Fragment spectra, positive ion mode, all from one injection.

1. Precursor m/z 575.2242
147.078 2
149.059 3
149.094 2
233.077 4 C11H14NaO4+
243.096 5
244.099 3
249.076 2
251.078 2
252.037 2
261.109 8 C13H18NaO4+
280.115 2
314.850 2
324.165 2
329.098 2
333.157 2
337.103 35 C18H18NaO5+
338.106 2
343.187 2
365.136 100
365.189 2
366.138 25
367.141 5
367.169 2
377.434 2
402.715 2
423.297 2
489.208 2
525.283 2
Call: C31H36NaO9+; most likely C31H36O9 as [M+Na]+. No structure assigned. This scan alone may not settle the call. (p = 0.73). Retention time: 4.4 min.

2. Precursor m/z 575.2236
261.109 28 C13H18NaO4+
262.111 4
337.104 100 C18H18NaO5+
338.106 20
339.107 1
365.137 6 C22H21O5+
366.141 2
Call: Best ion formula, uncertain: C31H36NaO9+. (p = 0.60). Retention time: 4.7 min.

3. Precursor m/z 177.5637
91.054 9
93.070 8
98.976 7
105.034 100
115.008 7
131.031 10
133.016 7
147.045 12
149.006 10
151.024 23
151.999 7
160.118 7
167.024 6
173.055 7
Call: Unknown. Retention time: 4.8 min.

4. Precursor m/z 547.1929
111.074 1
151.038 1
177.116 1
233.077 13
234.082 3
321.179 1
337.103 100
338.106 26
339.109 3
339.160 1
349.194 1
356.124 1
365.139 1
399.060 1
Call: Candidate ion formulas, none certain: C23H35N2O11S+ (93% of fragment height). Retention time: 4.6 min.

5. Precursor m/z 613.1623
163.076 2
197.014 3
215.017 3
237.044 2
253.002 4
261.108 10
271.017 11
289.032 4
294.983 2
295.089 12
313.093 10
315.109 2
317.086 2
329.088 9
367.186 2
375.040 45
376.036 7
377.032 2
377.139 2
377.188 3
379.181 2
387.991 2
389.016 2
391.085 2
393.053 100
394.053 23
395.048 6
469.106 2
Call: Candidate ion formulas, none certain: C27H30N2NaO13+ (97% of fragment height). Retention time: 4.9 min.

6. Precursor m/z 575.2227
133.087 5
135.080 1
145.064 2
145.101 2
160.051 2
199.117 1
204.105 1
233.079 5 C13H13O4+
234.079 2
235.137 1
261.113 7
263.122 2
277.136 2
285.059 1
337.105 24
338.104 5
349.174 1
364.158 1
365.134 100 C20H22NaO5+
366.139 23
366.221 2
367.145 4
386.200 2
420.241 1
432.690 2
485.390 2
573.188 1
573.252 1
Call: C31H36NaO9+; most likely C31H36O9 as [M+Na]+. No structure assigned. This scan alone may not settle the call. (p = 0.74). Retention time: 4.5 min.

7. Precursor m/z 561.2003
89.060 3
160.990 11
179.002 15 C5H3F2NO4+•
197.011 29 C8H4FNO4+•
211.029 3
215.022 77
216.020 5
233.031 6 C12H4F3N2+
255.053 4
261.109 17
262.111 5
277.075 11
295.085 47 C20H11N2O+
296.091 5
313.094 70
314.097 11
315.097 3
321.166 7
322.073 3
322.129 3
323.079 100
324.081 11
325.091 6
325.196 4
326.058 3
335.064 5
341.088 83
342.093 7
Call: C29H29F4N2O5+; most likely C29H28F4N2O5 as [M+H]+. No structure assigned. This scan alone may not settle the call. (p = 0.70). Retention time: 4.8 min.
Possible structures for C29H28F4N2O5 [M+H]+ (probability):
COCCCOC(=O)Cc1ccc(C)cc1OCc1cc(-c2ccnc(CN)c2F)c2occ(C(F)(F)F)c2c1, p=0.19
other, p=0.81

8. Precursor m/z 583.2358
93.072 11
95.051 10
117.073 9
135.085 8
143.086 20 C11H11+
156.098 8
161.993 8
183.097 7
201.124 33 C12H18NaO+
223.103 8
261.147 14 C16H21O3+
267.154 40
283.127 16
301.145 10
337.107 17
347.166 9 C14H28NaO8+
349.167 12
376.058 8
403.173 41 C20H28NaO7+
404.176 22
460.140 8
463.194 65
464.199 22
523.211 88 C24H36NaO11+
524.216 19
526.168 8
581.349 9
583.234 100 precursor
Call: Composition C26H40NaO13+; not identified further. This scan alone may not settle the call. (p = 0.91). Retention time: 5.3 min.

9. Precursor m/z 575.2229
111.081 2
151.036 2
222.909 2
233.074 8
249.126 2
261.066 2
261.112 15 C15H17O4+
262.106 2
262.133 2
273.101 2
321.162 3
336.072 2
337.103 20 C18H18NaO5+
338.102 7
339.121 2
351.210 4
365.134 100 C20H22NaO5+
365.225 2
366.136 19
367.145 4
369.002 2
401.192 2
405.176 2
435.675 2
539.207 2
544.467 2
551.140 2
572.002 2
Call: C31H36NaO9+; most likely C31H36O9 as [M+Na]+. No structure assigned. This scan alone may not settle the call. (p = 0.74). Retention time: 4.4 min.

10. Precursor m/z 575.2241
213.156 1
259.092 2
260.103 2
261.108 56 C13H18NaO4+
262.112 8
263.160 1
264.115 1
269.084 1
275.128 1
335.182 1
337.104 100 C18H18NaO5+
337.196 1
338.104 22
339.108 2
365.134 31 C20H22NaO5+
366.137 8
483.177 1
Call: Best ion formula, uncertain: C31H36NaO9+. (p = 0.60). Retention time: 5.2 min.

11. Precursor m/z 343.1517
95.050 4 C6H7O+
105.034 100 C7H5O+
106.035 11
116.066 4
157.070 3
158.983 4
160.994 6
163.076 28
164.081 10
173.154 3
177.996 3
181.062 3
197.013 13
198.982 3
201.007 3
205.080 3
206.986 3
213.099 4
214.972 3
215.023 30
217.109 3
229.000 3
238.085 3
241.017 4
243.124 4
297.115 2
Call: Likely Di(propylene glycol) dibenzoate, CC(COCC(C)OC(=O)c1ccccc1)OC(=O)c1ccccc1 or a close isomer (C20H22O5, [M+H]+). (p = 0.85). Retention time: 4.8 min.
Possible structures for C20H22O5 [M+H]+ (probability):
Di(propylene glycol) dibenzoate, CC(COCC(C)OC(=O)c1ccccc1)OC(=O)c1ccccc1, p=0.28
2-(2-benzoyloxypropoxy)propyl benzoate, CC(COC(=O)c1ccccc1)OCC(C)OC(=O)c1ccccc1, p=0.15
3-(3-benzoyloxypropoxy)propyl benzoate, O=C(OCCCOCCCOC(=O)c1ccccc1)c1ccccc1, p=0.11
2-(1-benzoyloxypropan-2-yloxy)propyl benzoate, CC(COC(=O)c1ccccc1)OC(C)COC(=O)c1ccccc1, p=0.06
other, p=0.40

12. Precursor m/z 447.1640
93.057 3
105.034 27
107.039 3
125.096 4
139.115 6
149.024 35 C8H5O3+
149.060 100 C9H9O2+
150.064 15
158.093 3
163.078 3
193.056 3
193.081 4
229.067 5
231.103 3
231.132 4
243.099 4
247.118 7 C11H19O6+
261.116 6
267.090 4
277.049 4
319.155 3
327.143 5 C16H23O7+
369.203 3
371.214 3
389.194 3
428.224 3
429.254 4
445.229 3
Call: Best ion formula, uncertain: C23H27O9+. Another ion of the same compound would help confirm this. (p = 0.89). Retention time: 5.4 min.

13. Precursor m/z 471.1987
91.091 3
121.105 2
134.066 4
137.056 6
147.076 2
149.059 2
149.100 3
161.066 3
162.065 5
171.100 3
175.076 3
185.093 2
213.097 2
224.077 3
233.077 41 C11H14NaO4+
233.124 2
235.074 12 C16H11O2+
249.122 2
250.144 2
254.089 3
261.108 100 C13H18NaO4+
262.113 14
267.105 4
281.114 2
285.068 3
309.148 9 C20H21O3+
314.017 3
345.120 2
Call: Best ion formula, uncertain: C24H32NaO8+. This scan alone may not settle the call. (p = 0.77). Retention time: 4.7 min.

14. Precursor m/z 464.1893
78.044 2
89.052 2
92.056 2
105.033 20 C7H5O+
105.063 2
107.087 2
149.024 30 C8H5O3+
149.060 100 C9H9O2+
150.026 4
150.062 6
151.068 2
172.049 2
193.080 3
194.098 2
199.036 2
225.041 2
254.078 2
275.162 2
282.101 2
287.176 2
288.848 2
293.064 2
318.037 2
319.118 2
347.148 2
387.201 2
395.187 2
441.107 2
Call: C23H30NO9+; most likely C23H26O9 as [M+NH4]+. No structure assigned. Class: Benzene and substituted derivatives. This scan alone may not settle the call. (p = 0.90). Retention time: 5.4 min.
Possible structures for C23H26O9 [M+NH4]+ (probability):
O=C(OCCOCCOC(=O)c1ccccc1C(=O)OCCOCCO)c1ccccc1 (in silico), p=0.07
O=C(OCCOCCOCCOCCOC(=O)c1ccccc1C(=O)O)c1ccccc1 (in silico), p=0.07
other, p=0.86

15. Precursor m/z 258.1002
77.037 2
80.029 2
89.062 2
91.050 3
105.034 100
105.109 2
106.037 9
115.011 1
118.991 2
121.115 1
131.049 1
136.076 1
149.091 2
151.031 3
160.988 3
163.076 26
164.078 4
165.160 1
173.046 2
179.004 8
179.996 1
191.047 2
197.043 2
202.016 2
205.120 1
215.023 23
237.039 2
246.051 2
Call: Reads as calcium adduct ion (CaC10H20NO4+). (p = 0.52). Retention time: 4.7 min.

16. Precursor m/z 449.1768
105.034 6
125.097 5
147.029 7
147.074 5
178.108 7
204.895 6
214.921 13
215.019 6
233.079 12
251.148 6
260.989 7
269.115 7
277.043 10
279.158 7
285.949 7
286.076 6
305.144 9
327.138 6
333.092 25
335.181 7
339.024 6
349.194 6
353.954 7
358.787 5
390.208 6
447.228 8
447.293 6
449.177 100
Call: Best ion formula, uncertain: C21H30NaO9+. Retention time: 5.3 min.

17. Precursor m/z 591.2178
95.084 1
123.121 2
125.053 2
139.074 2
143.087 1
183.099 1
185.086 1
227.171 2
229.144 2
233.077 2
253.137 1
261.109 23 C13H18NaO4+
262.109 6
273.097 1
277.172 3
324.095 1
337.106 10 C20H17O5+
353.097 100 C18H18NaO6+
353.232 1
354.100 17
355.103 3
365.151 3
387.068 2
409.118 1
425.041 2
437.232 2
493.208 2
587.956 2
Call: C31H36NaO10+; most likely C31H36O10 as [M+Na]+. No structure assigned. (p = 0.71). Retention time: 5.5 min.

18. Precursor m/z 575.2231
89.058 1
135.082 1
149.061 1
155.107 1
205.121 1
209.181 1
227.072 1
233.078 4
259.098 3
260.093 2
261.076 2
261.108 42 C13H18NaO4+
262.111 9
281.106 1
337.102 100 C18H18NaO5+
338.108 20
339.114 3
365.135 41 C20H22NaO5+
366.136 9
366.862 1
367.139 4
381.152 1
388.241 1
393.234 1
490.660 1
495.212 1
568.991 1
573.322 2
Call: C31H36NaO9+; most likely C31H36O9 as [M+Na]+. No structure assigned. (p = 0.79). Retention time: 5.2 min.

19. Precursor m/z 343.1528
91.057 6
95.051 5
97.064 3
105.033 100 C7H5O+
106.037 10
115.035 3
120.037 4
123.085 4
151.006 4
159.838 3
163.074 35 C10H11O2+
163.138 3
164.077 7
165.073 3
185.137 4
192.070 4
215.019 14
229.075 5
234.037 3
240.095 3
251.068 4
254.095 4
261.066 6
273.040 3
302.177 3
307.123 4
310.189 3
319.101 4
Call: Tentatively Di(propylene glycol) dibenzoate, CC(COCC(C)OC(=O)c1ccccc1)OC(=O)c1ccccc1 or a related isomer (C20H22O5, [M+H]+). Class: Benzene and substituted derivatives. (p = 0.58). Retention time: 5.0 min.
Possible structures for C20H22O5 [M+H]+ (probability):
Di(propylene glycol) dibenzoate, CC(COCC(C)OC(=O)c1ccccc1)OC(=O)c1ccccc1, p=0.43
2-(2-benzoyloxypropoxy)propyl benzoate, CC(COC(=O)c1ccccc1)OCC(C)OC(=O)c1ccccc1, p=0.08
other, p=0.49

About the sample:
Organism: Homo sapiens
MS platform: maXis
Study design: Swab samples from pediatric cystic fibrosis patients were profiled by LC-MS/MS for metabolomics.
Clinical group: pediatric cystic fibrosis
Method: maXis LC-MS/MS
Study: Pediatric CF samples
Repository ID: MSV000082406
